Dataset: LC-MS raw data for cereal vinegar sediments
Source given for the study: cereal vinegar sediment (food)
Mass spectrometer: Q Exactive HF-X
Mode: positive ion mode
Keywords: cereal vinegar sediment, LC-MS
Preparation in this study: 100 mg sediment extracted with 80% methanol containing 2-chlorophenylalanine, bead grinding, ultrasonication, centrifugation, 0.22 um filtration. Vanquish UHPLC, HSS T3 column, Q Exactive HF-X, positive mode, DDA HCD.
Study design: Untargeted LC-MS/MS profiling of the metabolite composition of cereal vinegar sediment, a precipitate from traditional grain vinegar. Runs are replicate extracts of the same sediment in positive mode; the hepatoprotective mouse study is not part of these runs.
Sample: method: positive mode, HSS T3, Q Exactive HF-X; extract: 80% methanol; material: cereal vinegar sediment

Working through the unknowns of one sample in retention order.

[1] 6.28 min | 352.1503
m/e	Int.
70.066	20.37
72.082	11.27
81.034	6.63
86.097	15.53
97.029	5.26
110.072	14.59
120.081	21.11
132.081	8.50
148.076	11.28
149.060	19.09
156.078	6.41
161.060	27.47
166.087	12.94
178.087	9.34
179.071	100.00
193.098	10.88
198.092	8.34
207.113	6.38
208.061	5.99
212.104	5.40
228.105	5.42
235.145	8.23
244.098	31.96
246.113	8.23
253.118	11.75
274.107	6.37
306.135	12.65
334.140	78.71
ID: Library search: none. No confident formula. Small ions: 156.078 C6H10N3O2+, 132.081 C9H10N+, 120.081 C8H10N+, 110.072 C5H8N3+, 97.029 C5H5O2+, 86.097 C5H12N+, 81.034 C5H5O+, 72.082 C4H10N+. Often a marker: 120.081 (phenylalanine immonium), 86.097 (leucine or isoleucine immonium); isomers are possible.

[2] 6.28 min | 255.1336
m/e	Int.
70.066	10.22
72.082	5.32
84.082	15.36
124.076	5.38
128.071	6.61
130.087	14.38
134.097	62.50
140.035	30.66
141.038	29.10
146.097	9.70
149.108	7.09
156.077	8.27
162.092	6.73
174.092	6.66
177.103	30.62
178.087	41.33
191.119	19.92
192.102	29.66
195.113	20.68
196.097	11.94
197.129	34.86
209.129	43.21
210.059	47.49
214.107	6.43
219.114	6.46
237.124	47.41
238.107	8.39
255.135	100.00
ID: Ion C12H19N2O4+, likely [M+H]+ of C12H18N2O4; structure open. Estimated probability 0.83.
Peak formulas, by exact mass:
255.135 C12H19N2O4+ (precursor)
237.124 C12H17N2O3+ loss of H2O
219.114 C12H15N2O2+ loss of 2 H2O
214.107 C10H16NO4+ loss of C2H3N
209.129 C11H17N2O2+ loss of CH2O2
197.129 C10H17N2O2+ loss of C2H2O2
196.097 C10H14NO3+ loss of C2H5NO
195.113 C10H15N2O2+ loss of C2H4O2
192.102 C11H14NO2+ loss of CH5NO2
191.119 C11H15N2O+ loss of CH2O2 + H2O
178.087 C10H12NO2+ loss of C2H7NO2
177.103 C10H13N2O+ loss of C2H6O3
174.092 C11H12NO+ loss of CH7NO3
162.092 C10H12NO+ loss of C2H7NO3
149.108 C9H13N2+
146.097 C10H12N+
140.035 C6H6NO3+
134.097 C9H12N+
130.087 C6H12NO2+
128.071 C6H10NO2+
124.076 C7H10NO+
84.082 C5H10N+
72.082 C4H10N+
70.066 C4H8N+

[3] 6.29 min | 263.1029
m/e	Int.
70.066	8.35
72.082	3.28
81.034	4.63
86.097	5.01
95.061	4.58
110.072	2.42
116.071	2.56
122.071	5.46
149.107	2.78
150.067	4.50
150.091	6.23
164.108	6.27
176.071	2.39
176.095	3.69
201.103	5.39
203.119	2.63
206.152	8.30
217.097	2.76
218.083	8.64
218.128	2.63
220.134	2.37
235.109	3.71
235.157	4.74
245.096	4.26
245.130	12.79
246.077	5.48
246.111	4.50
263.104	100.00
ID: Best ion formula, uncertain: C13H15N2O4+. Estimated probability 0.72.
Peak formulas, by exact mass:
263.104 C13H15N2O4+ (precursor)
246.077 C13H12NO4+ loss of NH3
235.109 C12H15N2O3+ loss of CO
218.083 C12H12NO3+ loss of CH3NO
201.103 C12H13N2O+ loss of CH2O3
176.095 C10H12N2O+•
176.071 C10H10NO2+ loss of C3H5NO2
164.108 C10H14NO+ loss of C3HNO3
150.091 C9H12NO+
149.107 C9H13N2+
116.071 C5H10NO2+
95.061 C5H7N2+
81.034 C5H5O+
72.082 C4H10N+
70.066 C4H8N+

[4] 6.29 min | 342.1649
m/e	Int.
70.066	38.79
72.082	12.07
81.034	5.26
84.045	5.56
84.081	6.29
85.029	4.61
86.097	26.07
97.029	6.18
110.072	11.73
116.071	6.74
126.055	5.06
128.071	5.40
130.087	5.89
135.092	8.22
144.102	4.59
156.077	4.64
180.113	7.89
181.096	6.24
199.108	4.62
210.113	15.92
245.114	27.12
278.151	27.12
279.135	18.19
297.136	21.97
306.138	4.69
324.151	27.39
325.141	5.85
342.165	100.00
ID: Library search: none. No confident formula. Losses from the precursor: NH3 to 325.141, CH2O2 + H2O to 278.151, C6H10O5 to 180.113. Small ions: 156.077 C6H10N3O2+, 144.102 C7H14NO2+, 130.087 C6H12NO2+, 126.055 C6H8NO2+, 116.071 C5H10NO2+, 110.072 C5H8N3+, 97.029 C5H5O2+, 86.097 C5H12N+, 85.029 C4H5O2+, 84.081 C5H10N+, 84.045 C4H6NO+, 81.034 C5H5O+, 72.082 C4H10N+, 70.066 C4H8N+. Often a marker: 110.072 (histidine immonium), 86.097 (leucine or isoleucine immonium), 84.081 (lysine or pipecolate immonium); isomers are possible.

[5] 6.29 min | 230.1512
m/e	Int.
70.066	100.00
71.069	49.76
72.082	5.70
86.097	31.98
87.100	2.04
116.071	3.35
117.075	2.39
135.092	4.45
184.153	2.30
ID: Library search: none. No confident formula. Small ions: 86.097 C5H12N+, 72.082 C4H10N+, 70.066 C4H8N+. Often a marker: 86.097 (leucine or isoleucine immonium), 70.066 (proline immonium); isomers are possible.

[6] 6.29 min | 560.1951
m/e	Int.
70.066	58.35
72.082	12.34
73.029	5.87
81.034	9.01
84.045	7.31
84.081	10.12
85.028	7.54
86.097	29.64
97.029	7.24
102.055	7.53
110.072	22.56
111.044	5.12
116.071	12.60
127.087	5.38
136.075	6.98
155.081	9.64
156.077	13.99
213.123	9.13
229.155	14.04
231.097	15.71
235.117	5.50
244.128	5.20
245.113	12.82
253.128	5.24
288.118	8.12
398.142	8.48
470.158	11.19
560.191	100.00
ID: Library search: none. No confident formula. Small ions: 116.071 C5H10NO2+, 110.072 C5H8N3+, 97.029 C5H5O2+, 86.097 C5H12N+, 85.028 C4H5O2+, 84.081 C5H10N+, 84.045 C4H6NO+, 81.034 C5H5O+, 73.029 C3H5O2+, 72.082 C4H10N+, 70.066 C4H8N+. Often a marker: 110.072 (histidine immonium), 86.097 (leucine or isoleucine immonium), 84.081 (lysine or pipecolate immonium); isomers are possible.

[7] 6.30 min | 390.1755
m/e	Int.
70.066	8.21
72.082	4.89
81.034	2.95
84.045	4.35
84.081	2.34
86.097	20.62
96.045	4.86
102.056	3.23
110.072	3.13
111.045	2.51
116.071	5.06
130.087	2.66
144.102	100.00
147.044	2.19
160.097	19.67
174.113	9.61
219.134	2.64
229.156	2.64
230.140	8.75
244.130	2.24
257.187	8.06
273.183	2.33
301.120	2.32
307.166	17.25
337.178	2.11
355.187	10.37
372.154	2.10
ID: Best ion formula, uncertain: C17H28NO9+. Estimated probability 0.65.
Peak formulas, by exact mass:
230.140 C11H20NO4+
174.113 C8H16NO3+
160.097 C7H14NO3+
144.102 C7H14NO2+
116.071 C5H10NO2+
96.045 C5H6NO+
86.097 C5H12N+
84.045 C4H6NO+
72.082 C4H10N+
70.066 C4H8N+

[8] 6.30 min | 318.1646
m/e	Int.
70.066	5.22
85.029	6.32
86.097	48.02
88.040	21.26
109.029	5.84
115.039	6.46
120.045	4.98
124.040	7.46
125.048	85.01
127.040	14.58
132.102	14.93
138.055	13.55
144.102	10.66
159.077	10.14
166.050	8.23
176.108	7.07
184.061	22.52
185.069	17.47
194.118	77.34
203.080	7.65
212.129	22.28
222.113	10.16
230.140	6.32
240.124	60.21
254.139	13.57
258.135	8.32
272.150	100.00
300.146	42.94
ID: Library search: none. No confident formula. Small ions: 159.077 C6H11N2O3+, 144.102 C7H14NO2+, 138.055 C7H8NO2+, 132.102 C6H14NO2+, 127.040 C6H7O3+, 124.040 C6H6NO2+, 115.039 C5H7O3+, 109.029 C6H5O2+, 88.040 C3H6NO2+, 86.097 C5H12N+, 85.029 C4H5O2+, 70.066 C4H8N+. Often a marker: 86.097 (leucine or isoleucine immonium); isomers are possible.

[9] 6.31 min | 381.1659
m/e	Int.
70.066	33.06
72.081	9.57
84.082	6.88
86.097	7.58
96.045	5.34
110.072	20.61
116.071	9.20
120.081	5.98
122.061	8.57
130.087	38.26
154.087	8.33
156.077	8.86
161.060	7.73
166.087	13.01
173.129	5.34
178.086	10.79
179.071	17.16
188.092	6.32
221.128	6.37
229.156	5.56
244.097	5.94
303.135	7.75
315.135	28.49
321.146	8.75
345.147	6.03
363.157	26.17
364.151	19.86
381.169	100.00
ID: Best ion formula, uncertain: C18H25N2O7+. Estimated probability 0.52.
Peak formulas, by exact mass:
381.169 C18H25N2O7+ (precursor)
363.157 C18H23N2O6+ loss of H2O
345.147 C18H21N2O5+ loss of 2 H2O
321.146 C16H21N2O5+ loss of C2H4O2
315.135 C17H19N2O4+ loss of CH6O3
303.135 C16H19N2O4+ loss of C2H6O3
244.097 C14H14NO3+
229.156 C11H21N2O3+
188.092 C8H14NO4+
179.071 C10H11O3+
178.086 C10H12NO2+
173.129 C8H17N2O2+
166.087 C9H12NO2+
161.060 C10H9O2+
154.087 C8H12NO2+
130.087 C6H12NO2+
122.061 C7H8NO+
120.081 C8H10N+
116.071 C5H10NO2+
96.045 C5H6NO+
86.097 C5H12N+
84.082 C5H10N+
72.081 C4H10N+
70.066 C4H8N+

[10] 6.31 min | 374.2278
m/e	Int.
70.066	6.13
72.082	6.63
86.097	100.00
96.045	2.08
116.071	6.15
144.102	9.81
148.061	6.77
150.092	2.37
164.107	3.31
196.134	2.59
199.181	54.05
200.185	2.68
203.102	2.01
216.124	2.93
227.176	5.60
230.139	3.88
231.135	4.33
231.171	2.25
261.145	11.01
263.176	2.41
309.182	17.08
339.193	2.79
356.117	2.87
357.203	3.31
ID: Tentatively Ile-Ile-Glu, CCC(C)C(N)C(=O)NC(C(=O)NC(CCC(=O)O)C(=O)O)C(C)CC or a related isomer (C17H31N3O6, [M+H]+). Estimated probability 0.51.
Peak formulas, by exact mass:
309.182 C16H25N2O4+ loss of CH7NO2
261.145 C11H21N2O5+
231.135 C10H19N2O4+
227.176 C12H23N2O2+
199.181 C11H23N2O+
148.061 C5H10NO4+
144.102 C7H14NO2+
116.071 C5H10NO2+
86.097 C5H12N+
72.082 C4H10N+
70.066 C4H8N+
Structure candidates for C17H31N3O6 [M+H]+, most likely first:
Ile-Ile-Glu, CCC(C)C(N)C(=O)NC(C(=O)NC(CCC(=O)O)C(=O)O)C(C)CC (0.16)
Leu-Leu-Glu, CC(C)CC(N)C(=O)NC(CC(C)C)C(=O)NC(CCC(=O)O)C(=O)O (0.10)
Ile-Leu-Glu, CCC(C)C(N)C(=O)NC(CC(C)C)C(=O)NC(CCC(=O)O)C(=O)O (0.07)
Leu-Ile-Glu, CCC(C)C(NC(=O)C(N)CC(C)C)C(=O)NC(CCC(=O)O)C(=O)O (0.05)
something else (0.62)

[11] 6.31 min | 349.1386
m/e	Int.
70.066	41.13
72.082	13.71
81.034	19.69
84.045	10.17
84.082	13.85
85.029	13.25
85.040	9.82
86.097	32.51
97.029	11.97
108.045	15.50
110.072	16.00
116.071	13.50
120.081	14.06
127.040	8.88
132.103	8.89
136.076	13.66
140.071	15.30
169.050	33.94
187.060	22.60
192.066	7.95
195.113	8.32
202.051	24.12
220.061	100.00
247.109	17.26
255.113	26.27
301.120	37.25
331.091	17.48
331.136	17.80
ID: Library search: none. Tentative formulas, best first: C17H21N2O6+ (score 0.16, explains 83%). Small ions: 169.050 C8H9O4+, 140.071 C7H10NO2+, 136.076 C8H10NO+, 132.103 C6H14NO2+, 127.040 C6H7O3+, 120.081 C8H10N+, 116.071 C5H10NO2+, 110.072 C5H8N3+, 108.045 C6H6NO+, 97.029 C5H5O2+, 86.097 C5H12N+, 85.040 C3H5N2O+, 85.029 C4H5O2+, 84.082 C5H10N+, 81.034 C5H5O+, 70.066 C4H8N+. Often a marker: 110.072 (histidine immonium), 86.097 (leucine or isoleucine immonium), 70.066 (proline immonium); isomers are possible.

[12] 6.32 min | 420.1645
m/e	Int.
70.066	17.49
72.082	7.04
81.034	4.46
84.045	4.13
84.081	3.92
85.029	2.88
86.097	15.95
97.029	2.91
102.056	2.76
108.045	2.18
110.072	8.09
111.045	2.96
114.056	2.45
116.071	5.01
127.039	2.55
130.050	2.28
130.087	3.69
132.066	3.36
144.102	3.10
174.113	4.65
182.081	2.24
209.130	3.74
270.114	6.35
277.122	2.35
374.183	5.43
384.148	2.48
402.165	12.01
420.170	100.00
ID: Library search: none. No confident formula. Small ions: 144.102 C7H14NO2+, 132.066 C5H10NO3+, 130.087 C6H12NO2+, 130.050 C5H8NO3+, 127.039 C6H7O3+, 116.071 C5H10NO2+, 114.056 C5H8NO2+, 111.045 C6H7O2+, 110.072 C5H8N3+, 108.045 C6H6NO+, 102.056 C4H8NO2+, 97.029 C5H5O2+, 86.097 C5H12N+, 85.029 C4H5O2+, 84.081 C5H10N+, 84.045 C4H6NO+, 81.034 C5H5O+, 72.082 C4H10N+, 70.066 C4H8N+. Often a marker: 110.072 (histidine immonium), 86.097 (leucine or isoleucine immonium), 84.081 (lysine or pipecolate immonium); isomers are possible.

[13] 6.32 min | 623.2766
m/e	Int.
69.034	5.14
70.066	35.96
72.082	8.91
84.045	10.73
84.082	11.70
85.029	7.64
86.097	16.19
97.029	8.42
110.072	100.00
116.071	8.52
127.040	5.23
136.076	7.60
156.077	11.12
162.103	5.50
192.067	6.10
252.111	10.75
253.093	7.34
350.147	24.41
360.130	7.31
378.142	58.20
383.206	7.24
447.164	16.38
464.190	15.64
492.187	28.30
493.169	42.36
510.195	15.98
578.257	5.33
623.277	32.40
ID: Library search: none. No confident formula. Small ions: 162.103 C9H12N3+, 156.077 C6H10N3O2+, 136.076 C8H10NO+, 127.040 C6H7O3+, 116.071 C5H10NO2+, 110.072 C5H8N3+, 97.029 C5H5O2+, 86.097 C5H12N+, 85.029 C4H5O2+, 84.045 C4H6NO+, 72.082 C4H10N+, 70.066 C4H8N+. Often a marker: 110.072 (histidine immonium), 86.097 (leucine or isoleucine immonium), 70.066 (proline immonium); isomers are possible.

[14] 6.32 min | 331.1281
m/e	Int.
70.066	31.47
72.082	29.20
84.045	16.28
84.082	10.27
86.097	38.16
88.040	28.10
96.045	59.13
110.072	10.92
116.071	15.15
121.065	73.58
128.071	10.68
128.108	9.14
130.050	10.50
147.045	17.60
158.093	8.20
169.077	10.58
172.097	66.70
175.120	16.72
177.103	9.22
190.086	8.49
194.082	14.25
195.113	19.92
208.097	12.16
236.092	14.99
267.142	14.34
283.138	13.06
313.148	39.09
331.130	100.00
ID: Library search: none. Tentative formulas, best first: C17H19N2O5+ (score 0.15, explains 79%). Losses from the precursor: C6H10O5 to 169.077. Small ions: 172.097 C8H14NO3+, 158.093 C6H12N3O2+, 130.050 C5H8NO3+, 128.108 C7H14NO+, 128.071 C6H10NO2+, 121.065 C8H9O+, 116.071 C5H10NO2+, 110.072 C5H8N3+, 96.045 C5H6NO+, 88.040 C3H6NO2+, 86.097 C5H12N+, 84.045 C4H6NO+, 72.082 C4H10N+, 70.066 C4H8N+. Often a marker: 86.097 (leucine or isoleucine immonium), 84.045 (glutamate or glutamine fragment), 70.066 (proline immonium); isomers are possible.

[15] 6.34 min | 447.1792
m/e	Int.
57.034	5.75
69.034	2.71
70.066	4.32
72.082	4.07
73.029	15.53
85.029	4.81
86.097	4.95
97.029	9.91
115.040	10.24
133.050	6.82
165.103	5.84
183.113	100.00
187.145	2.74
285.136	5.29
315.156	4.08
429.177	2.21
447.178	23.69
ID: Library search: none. Tentative formulas, best first: C19H31N2O8S+ (score 0.23, explains 80%); C22H28ClN4O4+ (score 0.11, explains 83%). Small ions: 165.103 C9H13N2O+, 133.050 C5H9O4+, 115.040 C5H7O3+, 97.029 C5H5O2+, 73.029 C3H5O2+.

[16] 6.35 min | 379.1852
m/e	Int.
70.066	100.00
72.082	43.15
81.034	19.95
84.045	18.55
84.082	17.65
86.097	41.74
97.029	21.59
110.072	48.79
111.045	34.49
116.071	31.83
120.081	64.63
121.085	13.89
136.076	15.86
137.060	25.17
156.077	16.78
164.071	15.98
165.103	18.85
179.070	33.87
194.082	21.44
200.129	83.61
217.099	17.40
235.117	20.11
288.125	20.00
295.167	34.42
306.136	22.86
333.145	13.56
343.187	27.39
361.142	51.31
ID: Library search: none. No confident formula. Losses from the precursor: C2H6O to 333.145. Small ions: 156.077 C6H10N3O2+, 136.076 C8H10NO+, 120.081 C8H10N+, 116.071 C5H10NO2+, 111.045 C6H7O2+, 110.072 C5H8N3+, 97.029 C5H5O2+, 86.097 C5H12N+, 84.082 C5H10N+, 84.045 C4H6NO+, 81.034 C5H5O+, 72.082 C4H10N+, 70.066 C4H8N+. Often a marker: 136.076 (tyrosine immonium), 120.081 (phenylalanine immonium), 110.072 (histidine immonium); isomers are possible.

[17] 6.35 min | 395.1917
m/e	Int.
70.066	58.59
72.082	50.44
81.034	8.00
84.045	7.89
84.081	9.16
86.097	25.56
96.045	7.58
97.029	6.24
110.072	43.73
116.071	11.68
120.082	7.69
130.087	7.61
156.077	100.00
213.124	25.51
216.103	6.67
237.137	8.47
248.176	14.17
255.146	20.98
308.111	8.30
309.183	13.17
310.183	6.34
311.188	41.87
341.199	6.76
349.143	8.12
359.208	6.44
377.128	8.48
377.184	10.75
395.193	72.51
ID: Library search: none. Tentative formulas, best first: C18H27N4O6+ (score 0.23, explains 86%). Losses from the precursor: H2O to 377.184. Small ions: 156.077 C6H10N3O2+, 130.087 C6H12NO2+, 120.082 C8H10N+, 116.071 C5H10NO2+, 110.072 C5H8N3+, 97.029 C5H5O2+, 96.045 C5H6NO+, 86.097 C5H12N+, 84.081 C5H10N+, 84.045 C4H6NO+, 81.034 C5H5O+, 72.082 C4H10N+, 70.066 C4H8N+. Often a marker: 110.072 (histidine immonium), 86.097 (leucine or isoleucine immonium), 70.066 (proline immonium); isomers are possible.

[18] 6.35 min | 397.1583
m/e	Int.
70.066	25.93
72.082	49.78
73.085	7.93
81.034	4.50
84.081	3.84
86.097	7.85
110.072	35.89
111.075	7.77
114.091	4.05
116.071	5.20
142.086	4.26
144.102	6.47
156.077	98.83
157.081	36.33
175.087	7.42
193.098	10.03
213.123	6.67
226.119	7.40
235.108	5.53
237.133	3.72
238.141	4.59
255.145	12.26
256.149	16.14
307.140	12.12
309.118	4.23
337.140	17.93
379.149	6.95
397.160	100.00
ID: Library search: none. No confident formula. Small ions: 156.077 C6H10N3O2+, 144.102 C7H14NO2+, 116.071 C5H10NO2+, 110.072 C5H8N3+, 86.097 C5H12N+, 72.082 C4H10N+, 70.066 C4H8N+. Often a marker: 110.072 (histidine immonium), 70.066 (proline immonium); isomers are possible.

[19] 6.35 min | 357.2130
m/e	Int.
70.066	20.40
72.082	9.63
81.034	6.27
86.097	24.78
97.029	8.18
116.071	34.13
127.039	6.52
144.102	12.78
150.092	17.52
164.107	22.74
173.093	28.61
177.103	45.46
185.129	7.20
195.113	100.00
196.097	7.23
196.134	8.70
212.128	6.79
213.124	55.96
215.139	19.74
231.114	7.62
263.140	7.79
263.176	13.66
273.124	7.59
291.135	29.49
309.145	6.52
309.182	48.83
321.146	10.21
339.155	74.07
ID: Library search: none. No confident formula. Small ions: 173.093 C7H13N2O3+, 164.107 C10H14NO+, 150.092 C9H12NO+, 144.102 C7H14NO2+, 127.039 C6H7O3+, 116.071 C5H10NO2+, 97.029 C5H5O2+, 86.097 C5H12N+, 81.034 C5H5O+, 72.082 C4H10N+, 70.066 C4H8N+. Often a marker: 86.097 (leucine or isoleucine immonium), 70.066 (proline immonium); isomers are possible.
